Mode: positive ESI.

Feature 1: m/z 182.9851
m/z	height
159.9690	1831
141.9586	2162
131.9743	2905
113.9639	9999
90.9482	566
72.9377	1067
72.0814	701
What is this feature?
Likely inorganic or metal-containing ion. Eluted at 3.8 min.

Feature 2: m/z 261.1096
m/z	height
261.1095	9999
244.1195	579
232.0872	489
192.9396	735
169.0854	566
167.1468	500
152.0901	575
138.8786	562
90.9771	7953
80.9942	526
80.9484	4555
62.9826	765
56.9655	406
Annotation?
Composition C13H18NaO4+; not identified further. This ion alone may not settle the call. Some main peaks are unassigned, so the spectrum may be mixed. Eluted at 3.8 min.

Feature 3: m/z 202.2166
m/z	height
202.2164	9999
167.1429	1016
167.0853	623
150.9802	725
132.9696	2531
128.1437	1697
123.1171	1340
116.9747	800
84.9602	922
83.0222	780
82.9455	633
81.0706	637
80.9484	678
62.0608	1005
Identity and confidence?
Composition C12H28NO+; not identified further. This scan alone may not settle the call. Eluted at 3.8 min.

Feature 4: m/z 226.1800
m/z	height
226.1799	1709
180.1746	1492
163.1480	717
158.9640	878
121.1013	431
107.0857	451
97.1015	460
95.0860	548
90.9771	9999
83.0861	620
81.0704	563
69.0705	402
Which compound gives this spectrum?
Neutral losses: CH2O2 to 180.1746. Tentative composition C13H24NO2+. Some main peaks are unassigned, so the spectrum may be mixed. Eluted at 3.8 min.

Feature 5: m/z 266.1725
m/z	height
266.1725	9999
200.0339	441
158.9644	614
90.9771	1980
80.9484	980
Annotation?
Composition C13H25NNaO3+; not identified further. This ion alone may not settle the call. Eluted at 3.8 min.

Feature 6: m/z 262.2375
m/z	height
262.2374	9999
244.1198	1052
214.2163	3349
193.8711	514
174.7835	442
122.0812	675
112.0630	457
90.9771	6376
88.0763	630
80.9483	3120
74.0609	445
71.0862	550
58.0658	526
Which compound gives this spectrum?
Tentative composition C14H32NO3+. This scan alone may not settle the call. Eluted at 3.8 min.

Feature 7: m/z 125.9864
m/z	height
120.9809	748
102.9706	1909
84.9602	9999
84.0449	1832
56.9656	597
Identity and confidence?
Likely calcium adduct ion: CaC3H4NO2+. Eluted at 3.9 min.

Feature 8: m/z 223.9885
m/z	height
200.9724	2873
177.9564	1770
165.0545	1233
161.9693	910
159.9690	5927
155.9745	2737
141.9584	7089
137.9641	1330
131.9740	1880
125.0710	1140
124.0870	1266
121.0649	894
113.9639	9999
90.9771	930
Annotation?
Likely inorganic or metal-containing ion. Eluted at 3.9 min.

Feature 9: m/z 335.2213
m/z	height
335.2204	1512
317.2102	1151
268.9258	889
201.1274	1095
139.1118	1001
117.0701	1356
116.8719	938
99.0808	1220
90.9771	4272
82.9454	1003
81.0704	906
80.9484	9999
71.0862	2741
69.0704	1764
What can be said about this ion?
Neutral losses: H2O to 317.2102. C20H31O4+; most likely C20H30O4 as [M+H]+. No structure assigned. Some main peaks are unassigned, so the spectrum may be mixed. Eluted at 3.9 min.

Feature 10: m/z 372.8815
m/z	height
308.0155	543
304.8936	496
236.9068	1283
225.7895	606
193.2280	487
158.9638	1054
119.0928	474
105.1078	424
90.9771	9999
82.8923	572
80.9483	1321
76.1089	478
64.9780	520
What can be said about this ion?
Likely inorganic or metal-containing ion. Eluted at 4.0 min.

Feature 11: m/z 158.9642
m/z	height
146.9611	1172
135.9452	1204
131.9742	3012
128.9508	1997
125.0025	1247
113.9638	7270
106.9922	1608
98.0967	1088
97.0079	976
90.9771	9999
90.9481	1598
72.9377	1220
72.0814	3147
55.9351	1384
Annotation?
Likely inorganic or metal-containing ion. Eluted at 4.0 min.

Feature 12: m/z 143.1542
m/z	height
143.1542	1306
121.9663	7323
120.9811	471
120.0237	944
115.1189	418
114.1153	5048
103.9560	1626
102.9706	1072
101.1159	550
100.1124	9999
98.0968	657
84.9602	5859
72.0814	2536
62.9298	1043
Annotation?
C8H19N2+; most likely C8H18N2 as [M+H]+. No structure assigned. Eluted at 4.0 min.

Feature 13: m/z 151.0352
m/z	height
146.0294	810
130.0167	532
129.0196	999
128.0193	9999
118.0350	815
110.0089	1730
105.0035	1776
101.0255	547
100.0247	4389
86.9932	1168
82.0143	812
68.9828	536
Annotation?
Likely magnesium adduct ion: MgC5H7N2O2+. Eluted at 4.0 min.

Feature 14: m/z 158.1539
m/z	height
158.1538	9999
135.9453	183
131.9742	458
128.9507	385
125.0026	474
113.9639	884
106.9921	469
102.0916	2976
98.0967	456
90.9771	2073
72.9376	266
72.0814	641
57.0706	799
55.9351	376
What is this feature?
Neutral losses: C4H8 to 102.0916. C9H20NO+; most likely C9H19NO as [M+H]+. No structure assigned. Eluted at 4.1 min.

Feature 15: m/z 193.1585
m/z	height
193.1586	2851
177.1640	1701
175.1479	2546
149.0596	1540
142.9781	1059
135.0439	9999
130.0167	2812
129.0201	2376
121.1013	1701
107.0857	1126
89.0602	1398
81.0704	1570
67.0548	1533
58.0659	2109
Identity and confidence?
Neutral losses: H2O to 175.1479. Composition C13H21O+; not identified further. May be an in-source fragment. Some main peaks are unassigned, so the spectrum may be mixed. Eluted at 4.1 min.

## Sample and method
Source: Homo sapiens
Mass spectrometer: Q Exactive
Material: blood plasma
Project: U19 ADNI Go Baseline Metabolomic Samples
Keywords: plasma
